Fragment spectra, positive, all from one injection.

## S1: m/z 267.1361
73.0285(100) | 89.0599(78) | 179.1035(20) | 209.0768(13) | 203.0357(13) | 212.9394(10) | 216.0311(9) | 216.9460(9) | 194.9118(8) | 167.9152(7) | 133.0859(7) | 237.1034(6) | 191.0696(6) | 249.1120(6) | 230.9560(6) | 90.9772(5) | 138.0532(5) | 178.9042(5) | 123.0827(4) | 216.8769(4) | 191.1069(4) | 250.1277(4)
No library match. Ranked ion formulas (unconfirmed): C11H24O5P+ 0.12. RT = 395 s

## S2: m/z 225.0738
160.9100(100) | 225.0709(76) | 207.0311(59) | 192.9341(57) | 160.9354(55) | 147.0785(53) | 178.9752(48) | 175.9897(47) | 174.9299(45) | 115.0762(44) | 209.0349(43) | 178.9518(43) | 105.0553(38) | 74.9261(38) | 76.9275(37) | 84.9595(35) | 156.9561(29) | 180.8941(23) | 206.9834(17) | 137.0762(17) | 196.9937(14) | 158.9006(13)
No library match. Formula: undetermined. RT = 368 s

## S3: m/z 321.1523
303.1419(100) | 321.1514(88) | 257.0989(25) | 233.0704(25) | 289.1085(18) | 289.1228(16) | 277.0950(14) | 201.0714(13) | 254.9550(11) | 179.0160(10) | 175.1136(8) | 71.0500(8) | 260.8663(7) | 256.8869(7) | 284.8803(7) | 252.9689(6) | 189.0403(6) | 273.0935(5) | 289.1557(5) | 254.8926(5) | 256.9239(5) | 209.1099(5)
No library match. Ranked ion formulas (unconfirmed): C18H25O3S+ 0.12. Neutral losses: H2O to 303.1419. RT = 378 s

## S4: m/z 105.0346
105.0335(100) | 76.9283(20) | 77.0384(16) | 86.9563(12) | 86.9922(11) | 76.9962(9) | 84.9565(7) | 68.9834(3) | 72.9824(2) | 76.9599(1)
Composition C7H5O+; not identified further. This scan alone may not settle the call. RT = 388 s

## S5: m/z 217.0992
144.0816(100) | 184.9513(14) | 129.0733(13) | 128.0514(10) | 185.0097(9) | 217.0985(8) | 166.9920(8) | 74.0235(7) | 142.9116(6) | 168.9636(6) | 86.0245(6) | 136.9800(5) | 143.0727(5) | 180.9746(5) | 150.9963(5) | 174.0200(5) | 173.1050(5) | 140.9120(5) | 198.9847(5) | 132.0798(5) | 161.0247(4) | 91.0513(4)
Likely formula C12H12N2O2 ([M+H]+, ion C12H13N2O2+). This scan alone may not settle the call. RT = 387 s.
Assigned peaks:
  74.0235 C2H4NO2+
  86.0245 C3H4NO2+
  91.0513 C2H7N2O2+
  144.0816 C10H10N+ (C2H3NO2 lost)
  217.0985 precursor

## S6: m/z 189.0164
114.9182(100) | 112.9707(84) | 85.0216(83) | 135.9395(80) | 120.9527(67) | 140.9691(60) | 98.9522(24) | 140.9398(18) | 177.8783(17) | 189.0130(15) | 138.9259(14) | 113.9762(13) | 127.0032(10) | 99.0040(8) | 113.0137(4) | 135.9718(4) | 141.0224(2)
Likely inorganic or metal-containing ion. RT = 408 s

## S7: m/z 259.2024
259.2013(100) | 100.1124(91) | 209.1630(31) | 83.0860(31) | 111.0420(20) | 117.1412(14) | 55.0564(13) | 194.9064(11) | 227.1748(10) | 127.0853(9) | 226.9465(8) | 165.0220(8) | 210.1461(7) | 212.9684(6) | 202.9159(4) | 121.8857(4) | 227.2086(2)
Likely formula C13H26N2O3 ([M+H]+, ion C13H27N2O3+). Class: Fatty Acyls. This scan alone may not settle the call. RT = 371 s.
Ranked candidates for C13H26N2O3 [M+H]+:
  methyl 6-(6-aminohexylamino)-6-oxohexanoate, COC(=O)CCCCC(=O)NCCCCCCN: 41%
  7-(6-aminohexylamino)-7-oxoheptanoic acid, NCCCCCCNC(=O)CCCCCC(=O)O: 16%
  something else: 43%
Assigned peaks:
  83.0860 C6H11+
  100.1124 C6H14N+
  227.1748 C12H23N2O2+ (CH4O lost)
  259.2013 precursor

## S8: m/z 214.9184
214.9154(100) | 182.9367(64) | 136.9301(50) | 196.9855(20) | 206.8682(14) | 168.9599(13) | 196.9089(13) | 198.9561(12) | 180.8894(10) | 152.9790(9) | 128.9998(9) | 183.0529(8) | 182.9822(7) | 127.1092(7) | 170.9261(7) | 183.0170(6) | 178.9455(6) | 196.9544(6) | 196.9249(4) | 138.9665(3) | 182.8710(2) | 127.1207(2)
Likely inorganic or metal-containing ion. RT = 402 s

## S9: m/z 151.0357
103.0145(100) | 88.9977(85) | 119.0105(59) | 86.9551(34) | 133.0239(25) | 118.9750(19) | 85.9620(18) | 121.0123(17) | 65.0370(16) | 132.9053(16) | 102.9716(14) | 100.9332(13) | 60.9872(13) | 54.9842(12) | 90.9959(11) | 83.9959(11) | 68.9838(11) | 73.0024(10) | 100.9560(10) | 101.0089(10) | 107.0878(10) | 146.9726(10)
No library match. Formula: undetermined. Neutral losses: H2O to 133.0239. RT = 406 s

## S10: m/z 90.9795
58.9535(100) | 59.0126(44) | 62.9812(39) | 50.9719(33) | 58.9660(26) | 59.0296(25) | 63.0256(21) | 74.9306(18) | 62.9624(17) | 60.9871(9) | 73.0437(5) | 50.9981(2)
Likely inorganic or metal-containing ion. RT = 403 s

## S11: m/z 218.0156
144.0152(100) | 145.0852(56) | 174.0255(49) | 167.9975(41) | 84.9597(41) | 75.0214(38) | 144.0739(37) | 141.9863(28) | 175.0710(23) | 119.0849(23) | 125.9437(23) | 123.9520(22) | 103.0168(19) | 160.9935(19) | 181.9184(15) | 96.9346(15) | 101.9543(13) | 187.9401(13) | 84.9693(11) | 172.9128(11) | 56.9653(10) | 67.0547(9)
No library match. Formula: undetermined. Neutral losses: CO2 to 174.0255, C2H2O3 to 144.0152. RT = 389 s

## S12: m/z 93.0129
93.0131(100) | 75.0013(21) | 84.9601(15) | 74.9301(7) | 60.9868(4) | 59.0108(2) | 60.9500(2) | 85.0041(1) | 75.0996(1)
Likely inorganic or metal-containing ion. This scan alone may not settle the call. RT = 383 s

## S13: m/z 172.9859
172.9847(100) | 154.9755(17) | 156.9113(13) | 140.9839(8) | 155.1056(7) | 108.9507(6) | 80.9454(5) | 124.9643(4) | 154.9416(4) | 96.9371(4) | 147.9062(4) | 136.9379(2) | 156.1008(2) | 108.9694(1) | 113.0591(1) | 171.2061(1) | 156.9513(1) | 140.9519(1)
Likely inorganic or metal-containing ion. RT = 392 s

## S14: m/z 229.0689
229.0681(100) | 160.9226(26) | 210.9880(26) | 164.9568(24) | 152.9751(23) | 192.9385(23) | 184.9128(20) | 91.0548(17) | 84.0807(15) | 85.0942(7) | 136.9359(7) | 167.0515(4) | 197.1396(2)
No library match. Formula: undetermined. RT = 357 s

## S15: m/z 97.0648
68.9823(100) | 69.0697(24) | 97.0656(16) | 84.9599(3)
Best ion formula, uncertain: C6H9O+. Another ion of the same compound would help confirm this. Much of the strong signal is not assigned to this ion. RT = 367 s

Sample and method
Species: Mus musculus
Mass spectrometer: 6545 Q-TOF LC/MS
Sample: treatment: ARDS, LPS; extract: chloroform-methanol-water (1:3:1); latitude and longitude as deposited: 40.00 N, 83.02 W; health: ARDS; material: bronchoalveolar lavage fluid
Title: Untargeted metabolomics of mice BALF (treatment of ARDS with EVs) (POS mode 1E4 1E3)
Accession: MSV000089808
